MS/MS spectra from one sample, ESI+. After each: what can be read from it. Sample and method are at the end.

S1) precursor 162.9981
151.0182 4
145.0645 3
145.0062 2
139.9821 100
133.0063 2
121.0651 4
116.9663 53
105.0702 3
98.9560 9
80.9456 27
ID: Likely inorganic or metal-containing ion. Confidence 0.80. It comes off at 3.2 min.

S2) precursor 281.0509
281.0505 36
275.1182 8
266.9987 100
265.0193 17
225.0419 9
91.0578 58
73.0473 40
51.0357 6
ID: Likely siloxane background ion. Confidence 0.95. It comes off at 3.2 min.

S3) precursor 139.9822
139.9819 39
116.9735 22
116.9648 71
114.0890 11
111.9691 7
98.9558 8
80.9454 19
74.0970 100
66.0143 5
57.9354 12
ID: Likely inorganic or metal-containing ion. Confidence 0.80. It comes off at 3.4 min.

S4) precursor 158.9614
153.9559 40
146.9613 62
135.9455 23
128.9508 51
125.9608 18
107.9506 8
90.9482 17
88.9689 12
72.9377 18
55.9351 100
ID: Likely inorganic or metal-containing ion. Confidence 0.80. It comes off at 3.7 min.

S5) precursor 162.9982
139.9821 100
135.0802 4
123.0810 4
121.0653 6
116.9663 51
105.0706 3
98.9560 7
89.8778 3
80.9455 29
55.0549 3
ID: Likely inorganic or metal-containing ion. Confidence 0.80. It comes off at 4.0 min.

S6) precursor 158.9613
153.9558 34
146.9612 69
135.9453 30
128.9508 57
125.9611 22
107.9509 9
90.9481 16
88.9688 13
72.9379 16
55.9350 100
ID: Likely inorganic or metal-containing ion. Confidence 0.80. It comes off at 4.2 min.

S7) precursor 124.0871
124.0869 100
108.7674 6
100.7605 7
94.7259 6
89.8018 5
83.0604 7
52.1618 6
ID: Tentative composition C6H10N3+. This scan alone may not settle the call. It comes off at 4.6 min.

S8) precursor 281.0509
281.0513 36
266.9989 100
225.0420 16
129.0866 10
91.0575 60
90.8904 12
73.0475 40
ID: Likely siloxane background ion. Confidence 0.95. It comes off at 4.8 min.

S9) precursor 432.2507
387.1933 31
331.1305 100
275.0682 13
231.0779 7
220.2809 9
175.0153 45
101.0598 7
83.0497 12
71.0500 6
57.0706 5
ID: Mass differences fit C2H7N to 387.1933. Ranked ion formulas (unconfirmed): C21H39NO6P+ (score 0.52, explains 77%). If C21H39NO6P+: main product ions: 387.1933 C19H32O6P+, 331.1305 C15H24O6P+, 275.0682 C11H16O6P+, 231.0779 C10H16O4P+, 175.0153 C6H8O4P+, 101.0598 C5H9O2+, 83.0497 C5H7O+, 71.0500 C4H7O+, 57.0706 C4H9+. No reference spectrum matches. It comes off at 4.8 min.

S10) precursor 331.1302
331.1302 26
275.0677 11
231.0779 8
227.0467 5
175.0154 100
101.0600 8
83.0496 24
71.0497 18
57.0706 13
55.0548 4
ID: Mass differences fit C4H8 to 275.0677. Ranked ion formulas (unconfirmed): C15H24O6P+ (score 0.57, explains 84%); C20H20NaO3+ (score 0.21, explains 84%). If right, neutral C15H23O6P, [M+H]+. If C15H24O6P+: assigned ions: 275.0677 C11H16O6P+, 231.0779 C10H16O4P+, 227.0467 C10H12O4P+, 175.0154 C6H8O4P+, 101.0600 C5H9O2+, 83.0496 C5H7O+, 71.0497 C4H7O+, 57.0706 C4H9+. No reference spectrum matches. It comes off at 4.8 min.

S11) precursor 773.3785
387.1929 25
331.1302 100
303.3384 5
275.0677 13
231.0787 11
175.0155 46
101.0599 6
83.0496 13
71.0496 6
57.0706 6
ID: Small ions: 101.0599 C5H9O2+, 83.0496 C5H7O+, 71.0496 C4H7O+. Formula: undetermined. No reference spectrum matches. It comes off at 4.8 min.

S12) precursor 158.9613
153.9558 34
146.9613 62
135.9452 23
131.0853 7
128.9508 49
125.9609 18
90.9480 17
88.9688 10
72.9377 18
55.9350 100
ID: Likely inorganic or metal-containing ion. Confidence 0.80. It comes off at 4.8 min.

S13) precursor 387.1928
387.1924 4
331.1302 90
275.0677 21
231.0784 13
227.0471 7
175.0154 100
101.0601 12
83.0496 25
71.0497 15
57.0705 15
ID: Tentative composition C21H27N2O5+. Confidence 0.75. It comes off at 4.8 min.
Assigned peaks: 57.0705 C4H9+ | 71.0497 C4H7O+ | 83.0496 C5H7O+ | 101.0601 C5H9O2+ | 275.0677 C13H11N2O5+ (C8H16 lost) | 331.1302 C17H19N2O5+ (C4H8 lost) | 387.1924 C21H27N2O5+ precursor

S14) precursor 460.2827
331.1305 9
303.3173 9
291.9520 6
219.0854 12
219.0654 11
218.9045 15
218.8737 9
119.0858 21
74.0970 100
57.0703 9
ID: Small ions: 119.0858 C9H11+, 74.0970 C4H12N+, 57.0703 C4H9+. Formula: undetermined. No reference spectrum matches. It comes off at 4.9 min.

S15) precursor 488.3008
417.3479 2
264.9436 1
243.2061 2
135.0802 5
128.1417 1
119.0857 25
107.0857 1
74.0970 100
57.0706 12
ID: Ranked ion formulas (unconfirmed): C28H42NO6+ (score 0.58, explains 61%). If C28H42NO6+: fragments: 135.0802 C9H11O+, 119.0857 C9H11+, 74.0970 C4H12N+, 57.0706 C4H9+. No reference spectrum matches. It comes off at 4.9 min.

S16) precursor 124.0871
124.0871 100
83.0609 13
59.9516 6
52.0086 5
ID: Tentative composition C6H10N3+. This scan alone may not settle the call. Confidence 0.80. It comes off at 4.9 min.
Assigned peaks: 83.0609 C4H7N2+ (C2H3N lost) | 124.0871 C6H10N3+ precursor

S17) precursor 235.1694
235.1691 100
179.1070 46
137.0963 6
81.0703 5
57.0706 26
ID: [M+H]+ of C15H22O2; best candidate, uncertain: 3,5-Ditert-butyl-4-hydroxybenzaldehyde, CC(C)(C)c1cc(C=O)cc(C(C)(C)C)c1O. Confidence 0.66. It comes off at 5.0 min.
Assigned peaks: 57.0706 C4H9+ (C11H14O2 lost) | 81.0703 C6H9+ (C9H14O2 lost) | 137.0963 C9H13O+ (C6H10O lost) | 179.1070 C11H15O2+ (C4H8 lost) | 235.1691 C15H23O2+ precursor
Structure candidates for C15H22O2 [M+H]+, most likely first: 3,5-Ditert-butyl-4-hydroxybenzaldehyde, CC(C)(C)c1cc(C=O)cc(C(C)(C)C)c1O (66%) | 3,5-Di-tert-butylsalicylaldehyde, CC(C)(C)c1cc(C=O)c(O)c(C(C)(C)C)c1 (6%) | not listed (28%)

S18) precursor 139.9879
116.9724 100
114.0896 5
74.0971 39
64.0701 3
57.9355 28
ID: Likely inorganic or metal-containing ion. Confidence 0.80. It comes off at 5.2 min.

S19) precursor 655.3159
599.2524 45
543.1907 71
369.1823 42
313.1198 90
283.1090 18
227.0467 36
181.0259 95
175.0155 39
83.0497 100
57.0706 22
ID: Tentative composition C33H53O9P2+. Confidence 0.66. It comes off at 5.5 min.
Assigned peaks: 57.0706 C4H9+ | 83.0497 C5H7O+ | 175.0155 C6H8O4P+ | 181.0259 C5H10O5P+ | 227.0467 C10H12O4P+ | 283.1090 C14H20O4P+ | 313.1198 C15H22O5P+ | 369.1823 C19H30O5P+ | 543.1907 C25H37O9P2+ (C8H16 lost)
Structure candidates for C33H52O9P2 [M+H]+, most likely first: CC(C)(C)c1ccc(OP(=O)(O)OCC2(CO)COP(=O)(Oc3ccc(C(C)(C)C)cc3C(C)(C)C)OC2)c(C(C)(C)C)c1 (in silico) (13%) | not listed (87%)

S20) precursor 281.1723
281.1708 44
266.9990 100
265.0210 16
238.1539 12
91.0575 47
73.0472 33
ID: Likely siloxane background ion. Confidence 0.95. It comes off at 5.6 min.

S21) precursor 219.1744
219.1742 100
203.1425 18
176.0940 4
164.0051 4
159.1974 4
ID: Tentative composition C15H23O+. Confidence 0.87. It comes off at 5.7 min.
Assigned peaks: 203.1425 C14H19O+ (CH4 lost) | 219.1742 C15H23O+ precursor

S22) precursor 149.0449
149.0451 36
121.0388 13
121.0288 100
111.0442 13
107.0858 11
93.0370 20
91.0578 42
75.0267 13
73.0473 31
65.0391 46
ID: Small ions: 111.0442 C6H7O2+. Formula: undetermined. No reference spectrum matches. It comes off at 5.7 min.

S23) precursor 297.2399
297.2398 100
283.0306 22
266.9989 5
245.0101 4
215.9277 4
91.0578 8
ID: Likely siloxane background ion. This scan alone may not settle the call. Confidence 0.93. It comes off at 5.8 min.

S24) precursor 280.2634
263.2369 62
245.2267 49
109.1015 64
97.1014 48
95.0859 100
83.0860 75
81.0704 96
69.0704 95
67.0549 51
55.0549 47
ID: Tentatively the lipid FA 18:2 amide (C18H33NO, [M+H]+). Confidence 0.66. It comes off at 5.8 min.
Assigned peaks: 55.0549 C4H7+ | 67.0549 C5H7+ | 69.0704 C5H9+ | 81.0704 C6H9+ (C12H25NO lost) | 83.0860 C6H11+ (C12H23NO lost) | 95.0859 C7H11+ (C11H23NO lost) | 97.1014 C7H13+ (C11H21NO lost) | 109.1015 C8H13+ (C10H21NO lost) | 245.2267 C18H29+ (H2O + NH3 lost) | 263.2369 C18H31O+ (NH3 lost)

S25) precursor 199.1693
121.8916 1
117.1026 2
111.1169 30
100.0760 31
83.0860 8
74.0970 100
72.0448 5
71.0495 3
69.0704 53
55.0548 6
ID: The ion is C12H23O2+. Some main peaks are unassigned, so the spectrum may be mixed. It comes off at 5.8 min.

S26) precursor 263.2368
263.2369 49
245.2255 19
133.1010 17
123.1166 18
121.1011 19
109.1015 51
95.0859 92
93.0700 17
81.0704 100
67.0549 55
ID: The ion is C18H31O+. Likely class: Fatty Acyls. Confidence 1.00. It comes off at 5.8 min.
Assigned peaks: 67.0549 C5H7+ (C13H24O lost) | 81.0704 C6H9+ (C12H22O lost) | 93.0700 C7H9+ (C11H22O lost) | 95.0859 C7H11+ (C11H20O lost) | 109.1015 C8H13+ (C10H18O lost) | 121.1011 C9H13+ (C9H18O lost) | 123.1166 C9H15+ (C9H16O lost) | 133.1010 C10H13+ (C8H18O lost) | 263.2369 C18H31O+ precursor

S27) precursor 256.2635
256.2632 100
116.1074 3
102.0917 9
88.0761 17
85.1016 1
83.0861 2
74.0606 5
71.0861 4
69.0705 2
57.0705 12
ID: [M+H]+ of C16H33NO; probably Palmitamide, CCCCCCCCCCCCCCCC(N)=O or a near isomer. Likely class: Fatty Acyls. Confidence 0.88. It comes off at 5.9 min.
Assigned peaks: 57.0705 C4H9+ (C12H25NO lost) | 69.0705 C5H9+ (C11H25NO lost) | 71.0861 C5H11+ (C11H23NO lost) | 74.0606 C3H8NO+ (C13H26 lost) | 83.0861 C6H11+ (C10H23NO lost) | 85.1016 C6H13+ (C10H21NO lost) | 88.0761 C4H10NO+ (C12H24 lost) | 102.0917 C5H12NO+ (C11H22 lost) | 116.1074 C6H14NO+ (C10H20 lost) | 256.2632 C16H34NO+ precursor
Structure candidates for C16H33NO [M+H]+, most likely first: Palmitamide, CCCCCCCCCCCCCCCC(N)=O (88%) | not listed (12%)

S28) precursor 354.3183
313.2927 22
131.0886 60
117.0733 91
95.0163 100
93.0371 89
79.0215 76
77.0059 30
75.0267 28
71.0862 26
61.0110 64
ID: Formula: undetermined. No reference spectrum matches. It comes off at 6.0 min.

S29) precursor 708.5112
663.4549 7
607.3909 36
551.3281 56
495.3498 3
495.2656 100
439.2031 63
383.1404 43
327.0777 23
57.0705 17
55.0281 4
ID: Ranked ion formulas (unconfirmed): C44H71NO4P+ (score 0.23, explains 77%). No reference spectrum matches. It comes off at 6.2 min.

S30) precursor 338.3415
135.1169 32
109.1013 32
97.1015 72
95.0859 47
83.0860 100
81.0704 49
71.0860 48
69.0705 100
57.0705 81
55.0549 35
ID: Ion C22H44NO+, likely [M+H]+ of C22H43NO; structure open. Likely class: Fatty Acyls. Confidence 0.93. It comes off at 6.4 min.
Assigned peaks: 55.0549 C4H7+ | 57.0705 C4H9+ | 69.0705 C5H9+ | 71.0860 C5H11+ | 81.0704 C6H9+ | 83.0860 C6H11+ | 95.0859 C7H11+ | 97.1015 C7H13+ | 109.1013 C8H13+ | 135.1169 C10H15+

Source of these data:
Organism: Escherichia coli
Acquired on: Q Exactive HF
Run details: genotype: wild type; strain: BW25113; material: cell extract; treatment: no protein control; extract: ethyl acetate, resuspended in 50% methanol
Dataset: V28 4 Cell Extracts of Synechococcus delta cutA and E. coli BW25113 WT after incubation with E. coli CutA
